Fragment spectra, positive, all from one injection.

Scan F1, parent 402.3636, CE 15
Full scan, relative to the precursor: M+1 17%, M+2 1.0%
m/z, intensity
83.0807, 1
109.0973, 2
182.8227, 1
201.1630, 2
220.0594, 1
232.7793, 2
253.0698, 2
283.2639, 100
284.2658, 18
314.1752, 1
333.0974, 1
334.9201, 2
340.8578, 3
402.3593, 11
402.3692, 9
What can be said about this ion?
Formula candidates: C22H48N3O3+ (score 0.11, explains 55%). tR 11.3 min.

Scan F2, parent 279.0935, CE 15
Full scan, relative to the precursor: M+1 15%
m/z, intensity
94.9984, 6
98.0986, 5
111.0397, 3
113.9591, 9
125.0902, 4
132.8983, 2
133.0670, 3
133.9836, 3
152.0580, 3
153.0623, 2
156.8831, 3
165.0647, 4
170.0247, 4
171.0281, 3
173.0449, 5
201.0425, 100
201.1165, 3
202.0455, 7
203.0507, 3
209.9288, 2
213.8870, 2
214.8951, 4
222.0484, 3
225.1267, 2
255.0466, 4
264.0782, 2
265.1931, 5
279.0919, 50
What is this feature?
[M+H]+ of C18H15OP; best candidate, uncertain: Triphenylphosphine oxide, O=P(c1ccccc1)(c1ccccc1)c1ccccc1. Much of the strong signal is not assigned to this ion. tR 11.3 min.

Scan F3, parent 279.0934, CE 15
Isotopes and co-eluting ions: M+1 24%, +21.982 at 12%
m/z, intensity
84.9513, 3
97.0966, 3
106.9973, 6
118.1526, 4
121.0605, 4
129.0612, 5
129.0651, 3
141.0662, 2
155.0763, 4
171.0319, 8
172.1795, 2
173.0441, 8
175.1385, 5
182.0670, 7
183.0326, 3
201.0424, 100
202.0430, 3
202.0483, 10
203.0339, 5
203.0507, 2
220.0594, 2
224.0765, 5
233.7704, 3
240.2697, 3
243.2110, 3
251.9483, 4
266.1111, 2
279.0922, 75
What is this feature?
The ion is C18H16OP+. Much of the strong signal is not assigned to this ion. tR 11.3 min.

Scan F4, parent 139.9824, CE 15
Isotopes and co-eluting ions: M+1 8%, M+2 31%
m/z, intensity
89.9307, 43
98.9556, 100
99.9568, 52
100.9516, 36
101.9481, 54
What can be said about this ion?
Reads as inorganic or metal-containing ion. Estimated probability 0.80. tR 11.3 min.

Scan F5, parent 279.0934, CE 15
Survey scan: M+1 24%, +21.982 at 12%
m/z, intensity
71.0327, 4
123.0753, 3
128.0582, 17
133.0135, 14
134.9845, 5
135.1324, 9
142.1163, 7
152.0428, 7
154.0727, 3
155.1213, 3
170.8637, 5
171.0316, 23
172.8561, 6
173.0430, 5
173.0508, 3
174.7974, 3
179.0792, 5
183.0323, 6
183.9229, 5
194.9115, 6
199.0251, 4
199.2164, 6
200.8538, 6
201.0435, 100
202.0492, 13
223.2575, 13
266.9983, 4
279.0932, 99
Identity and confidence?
[M+H]+ of C18H15OP; best candidate, uncertain: Triphenylphosphine oxide, O=P(c1ccccc1)(c1ccccc1)c1ccccc1. Likely class: Benzene and substituted derivatives. Estimated probability 0.62. tR 11.3 min.
Ranked candidates for C18H15OP [M+H]+: Triphenylphosphine oxide, O=P(c1ccccc1)(c1ccccc1)c1ccccc1 0.62; something else 0.38

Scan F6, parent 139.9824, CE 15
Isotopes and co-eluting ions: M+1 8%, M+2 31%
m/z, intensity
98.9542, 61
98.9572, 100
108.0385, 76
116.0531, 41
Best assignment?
Reads as inorganic or metal-containing ion. A better scan would help confirm this. Estimated probability 0.78. tR 11.3 min.

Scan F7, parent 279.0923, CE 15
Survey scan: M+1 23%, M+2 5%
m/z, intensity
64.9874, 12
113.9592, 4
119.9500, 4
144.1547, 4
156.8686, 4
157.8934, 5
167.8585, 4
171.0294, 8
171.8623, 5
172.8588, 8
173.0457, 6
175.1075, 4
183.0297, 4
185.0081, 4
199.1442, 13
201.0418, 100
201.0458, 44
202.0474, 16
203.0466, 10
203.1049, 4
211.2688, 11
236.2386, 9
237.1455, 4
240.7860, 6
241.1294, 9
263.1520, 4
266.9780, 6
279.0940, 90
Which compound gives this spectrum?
Precursor loses C6H6 to 201.0458. The ion is C18H16OP+. Much of the strong signal is not assigned to this ion. tR 11.3 min.

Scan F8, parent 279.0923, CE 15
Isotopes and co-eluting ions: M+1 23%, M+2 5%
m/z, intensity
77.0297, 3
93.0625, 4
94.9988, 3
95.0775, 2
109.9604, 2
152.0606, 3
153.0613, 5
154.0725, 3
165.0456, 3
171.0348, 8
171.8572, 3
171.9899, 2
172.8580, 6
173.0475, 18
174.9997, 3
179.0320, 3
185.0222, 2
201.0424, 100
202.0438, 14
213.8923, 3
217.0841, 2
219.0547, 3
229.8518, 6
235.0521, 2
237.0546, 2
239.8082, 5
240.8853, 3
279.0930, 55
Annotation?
The ion is C18H16OP+. A better scan would help confirm this. Much of the strong signal is not assigned to this ion. tR 11.3 min.

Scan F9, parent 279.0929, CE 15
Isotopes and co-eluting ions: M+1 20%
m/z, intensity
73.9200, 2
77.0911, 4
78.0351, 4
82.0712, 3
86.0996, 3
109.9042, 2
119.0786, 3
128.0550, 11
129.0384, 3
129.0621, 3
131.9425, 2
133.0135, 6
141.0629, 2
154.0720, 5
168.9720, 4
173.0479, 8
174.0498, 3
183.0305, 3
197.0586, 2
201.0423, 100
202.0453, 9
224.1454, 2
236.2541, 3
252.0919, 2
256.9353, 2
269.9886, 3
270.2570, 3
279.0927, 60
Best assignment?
The ion is C18H16OP+. A better scan would help confirm this. Much of the strong signal is not assigned to this ion. tR 11.4 min.

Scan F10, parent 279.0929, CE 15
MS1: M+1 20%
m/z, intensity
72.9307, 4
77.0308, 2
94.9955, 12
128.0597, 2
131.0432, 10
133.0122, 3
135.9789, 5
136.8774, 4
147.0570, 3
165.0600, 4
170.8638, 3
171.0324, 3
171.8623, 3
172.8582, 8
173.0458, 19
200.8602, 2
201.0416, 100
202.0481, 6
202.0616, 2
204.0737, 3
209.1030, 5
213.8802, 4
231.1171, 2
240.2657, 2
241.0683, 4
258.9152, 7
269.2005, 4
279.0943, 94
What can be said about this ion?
[M+H]+ of C18H15OP; best candidate, uncertain: Triphenylphosphine oxide, O=P(c1ccccc1)(c1ccccc1)c1ccccc1. Much of the strong signal is not assigned to this ion. tR 11.4 min.

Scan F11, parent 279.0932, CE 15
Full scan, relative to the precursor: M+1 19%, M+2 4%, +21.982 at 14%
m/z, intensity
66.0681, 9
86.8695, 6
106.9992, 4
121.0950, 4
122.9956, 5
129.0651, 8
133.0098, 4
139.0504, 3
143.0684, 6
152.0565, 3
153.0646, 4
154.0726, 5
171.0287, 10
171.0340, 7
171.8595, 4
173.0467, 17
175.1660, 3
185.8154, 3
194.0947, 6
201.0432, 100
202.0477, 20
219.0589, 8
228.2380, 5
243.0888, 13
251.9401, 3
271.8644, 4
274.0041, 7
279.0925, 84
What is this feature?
[M+H]+ of C18H15OP; best candidate, uncertain: Triphenylphosphine oxide, O=P(c1ccccc1)(c1ccccc1)c1ccccc1. Likely class: Benzene and substituted derivatives. Estimated probability 0.62. tR 11.4 min.
Ranked candidates for C18H15OP [M+H]+: Triphenylphosphine oxide, O=P(c1ccccc1)(c1ccccc1)c1ccccc1 0.62; something else 0.38

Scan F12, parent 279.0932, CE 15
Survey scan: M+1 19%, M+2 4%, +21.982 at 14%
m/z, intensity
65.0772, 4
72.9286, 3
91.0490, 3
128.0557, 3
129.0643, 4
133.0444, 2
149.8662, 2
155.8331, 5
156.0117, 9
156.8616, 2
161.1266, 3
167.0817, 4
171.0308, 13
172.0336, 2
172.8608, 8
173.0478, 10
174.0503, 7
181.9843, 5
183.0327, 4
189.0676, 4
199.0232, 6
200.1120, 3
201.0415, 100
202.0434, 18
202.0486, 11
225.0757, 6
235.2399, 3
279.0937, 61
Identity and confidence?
The ion is C18H16OP+. A better scan would help confirm this. Much of the strong signal is not assigned to this ion. tR 11.4 min.

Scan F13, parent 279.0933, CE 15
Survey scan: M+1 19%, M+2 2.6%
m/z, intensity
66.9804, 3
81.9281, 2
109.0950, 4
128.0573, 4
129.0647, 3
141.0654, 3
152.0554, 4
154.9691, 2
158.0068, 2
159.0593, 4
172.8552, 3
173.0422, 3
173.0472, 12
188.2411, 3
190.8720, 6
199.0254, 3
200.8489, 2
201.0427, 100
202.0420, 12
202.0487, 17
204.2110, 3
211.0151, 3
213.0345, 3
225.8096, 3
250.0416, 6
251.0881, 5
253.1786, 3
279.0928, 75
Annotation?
[M+H]+ of C18H15OP; best candidate, uncertain: Triphenylphosphine oxide, O=P(c1ccccc1)(c1ccccc1)c1ccccc1. Much of the strong signal is not assigned to this ion. tR 11.4 min.

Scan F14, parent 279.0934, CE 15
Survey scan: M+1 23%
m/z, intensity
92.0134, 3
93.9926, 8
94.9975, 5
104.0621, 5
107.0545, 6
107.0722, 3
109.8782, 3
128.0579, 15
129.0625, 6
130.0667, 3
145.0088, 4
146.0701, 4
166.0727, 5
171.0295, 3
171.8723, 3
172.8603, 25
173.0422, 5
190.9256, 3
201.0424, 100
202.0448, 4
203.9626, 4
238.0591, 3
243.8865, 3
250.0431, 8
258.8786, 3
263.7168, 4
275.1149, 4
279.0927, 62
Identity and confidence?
Tentative composition C18H16OP+. Much of the strong signal is not assigned to this ion. tR 11.4 min.

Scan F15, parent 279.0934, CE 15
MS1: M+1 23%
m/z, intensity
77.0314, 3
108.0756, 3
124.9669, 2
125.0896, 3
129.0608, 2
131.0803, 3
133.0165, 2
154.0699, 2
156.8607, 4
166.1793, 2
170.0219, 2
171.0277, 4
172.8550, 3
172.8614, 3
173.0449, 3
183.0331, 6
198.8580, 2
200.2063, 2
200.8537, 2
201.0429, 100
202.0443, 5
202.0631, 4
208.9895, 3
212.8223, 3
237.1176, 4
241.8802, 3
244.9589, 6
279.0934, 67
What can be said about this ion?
[M+H]+ of C18H15OP; best candidate, uncertain: Triphenylphosphine oxide, O=P(c1ccccc1)(c1ccccc1)c1ccccc1. Much of the strong signal is not assigned to this ion. tR 11.4 min.

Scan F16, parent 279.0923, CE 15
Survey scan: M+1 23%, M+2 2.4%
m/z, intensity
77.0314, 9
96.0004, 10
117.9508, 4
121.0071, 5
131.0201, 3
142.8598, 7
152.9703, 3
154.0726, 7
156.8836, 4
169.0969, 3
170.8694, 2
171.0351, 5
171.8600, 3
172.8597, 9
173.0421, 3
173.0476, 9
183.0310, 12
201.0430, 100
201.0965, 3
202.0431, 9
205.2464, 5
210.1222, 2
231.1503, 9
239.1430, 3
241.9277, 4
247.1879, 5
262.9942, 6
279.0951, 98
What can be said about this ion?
Precursor loses C6H6 to 201.0430. [M+H]+ of C18H15OP; best candidate, uncertain: Triphenylphosphine oxide, O=P(c1ccccc1)(c1ccccc1)c1ccccc1. Much of the strong signal is not assigned to this ion. tR 11.4 min.

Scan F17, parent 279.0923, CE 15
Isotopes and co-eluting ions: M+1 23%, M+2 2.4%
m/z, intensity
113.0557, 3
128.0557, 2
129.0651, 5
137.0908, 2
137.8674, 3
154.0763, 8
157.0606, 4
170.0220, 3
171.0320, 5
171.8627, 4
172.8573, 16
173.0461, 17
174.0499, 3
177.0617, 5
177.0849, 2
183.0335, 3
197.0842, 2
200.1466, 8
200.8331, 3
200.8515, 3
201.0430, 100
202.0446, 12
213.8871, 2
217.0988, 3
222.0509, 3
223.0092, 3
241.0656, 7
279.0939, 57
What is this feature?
Precursor loses C6H6 to 201.0430. The ion is C18H16OP+. A better scan would help confirm this. Much of the strong signal is not assigned to this ion. tR 11.5 min.

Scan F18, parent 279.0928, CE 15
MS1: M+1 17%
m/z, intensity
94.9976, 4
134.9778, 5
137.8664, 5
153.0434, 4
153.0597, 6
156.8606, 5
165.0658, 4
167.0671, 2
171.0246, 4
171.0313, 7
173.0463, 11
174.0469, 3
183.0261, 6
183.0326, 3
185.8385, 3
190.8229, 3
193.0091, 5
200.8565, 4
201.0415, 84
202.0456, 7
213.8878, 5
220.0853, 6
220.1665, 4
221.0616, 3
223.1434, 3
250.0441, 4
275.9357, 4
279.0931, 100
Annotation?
The ion is C18H16OP+. tR 11.5 min.

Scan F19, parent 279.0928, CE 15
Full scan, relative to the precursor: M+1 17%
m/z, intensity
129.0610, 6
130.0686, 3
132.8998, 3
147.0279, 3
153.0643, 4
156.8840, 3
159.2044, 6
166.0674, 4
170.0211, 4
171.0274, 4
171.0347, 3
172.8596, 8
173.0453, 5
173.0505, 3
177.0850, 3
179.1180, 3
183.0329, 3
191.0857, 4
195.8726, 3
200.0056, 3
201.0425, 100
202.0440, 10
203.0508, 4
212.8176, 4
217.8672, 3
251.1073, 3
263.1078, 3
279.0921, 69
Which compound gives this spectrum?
The ion is C18H16OP+. Much of the strong signal is not assigned to this ion. tR 11.5 min.

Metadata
Acquired on: Waters SYNAPT G2-S
